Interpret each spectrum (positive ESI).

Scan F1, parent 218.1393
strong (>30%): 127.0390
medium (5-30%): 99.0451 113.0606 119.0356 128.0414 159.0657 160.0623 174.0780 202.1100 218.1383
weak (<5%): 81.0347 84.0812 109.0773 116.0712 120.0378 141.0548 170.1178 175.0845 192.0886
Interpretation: Best ion formula, uncertain: C10H20NO4+. Some main peaks are unassigned, so the spectrum may be mixed. It comes off at 0.7 min.

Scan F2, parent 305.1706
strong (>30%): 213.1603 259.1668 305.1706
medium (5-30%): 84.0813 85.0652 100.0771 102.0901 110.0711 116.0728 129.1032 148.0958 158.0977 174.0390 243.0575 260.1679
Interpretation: Best ion formula, uncertain: C13H25N2O6+. Likely class: Carboxylic acids and derivatives. It comes off at 0.9 min.
Peak formulas, by exact mass: 84.0813: C5H10N+; 85.0652: C5H9O+; 129.1032: C6H13N2O+; 158.0977: C11H12N+; 174.0390: C6H8NO5+; 213.1603: C11H21N2O2+ (C2H4O4 lost); 259.1668: C12H23N2O4+ (CH2O2 lost); 305.1706: precursor

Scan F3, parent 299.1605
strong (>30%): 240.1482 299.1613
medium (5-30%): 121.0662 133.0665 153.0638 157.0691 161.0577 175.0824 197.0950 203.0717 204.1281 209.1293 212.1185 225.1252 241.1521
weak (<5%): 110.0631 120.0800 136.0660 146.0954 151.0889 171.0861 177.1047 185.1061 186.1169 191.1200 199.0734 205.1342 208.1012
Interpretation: Ranked ion formulas (unconfirmed): C14H23N2O5+ (score 0.13, explains 49%). Fragments with one fitting formula: 121.0662 C8H9O+. It comes off at 0.9 min.

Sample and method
Organism or sample type: Kyphosus
Acquired on: maXis
Preparation in this study: Digesta homogenized in 50% MeOH/H2O (1:20 w/v), extracted at 4 C, dried, reconstituted with sulfadimethoxine internal standard. Kinetex polar C18 column, water/acetonitrile with 0.1% formic acid, Bruker maXis HD qToF, ESI positive, DDA.
Material: gut digesta
Extract: 50% MeOH/H2O
Method: polar C18, ESI positive, DDA, maXis HD
Gut section: hindgut 2
Data set: Fishgut Samples from Kona June 2019
Tags: fish, gut, GI tract, pyloric caecum, stomach
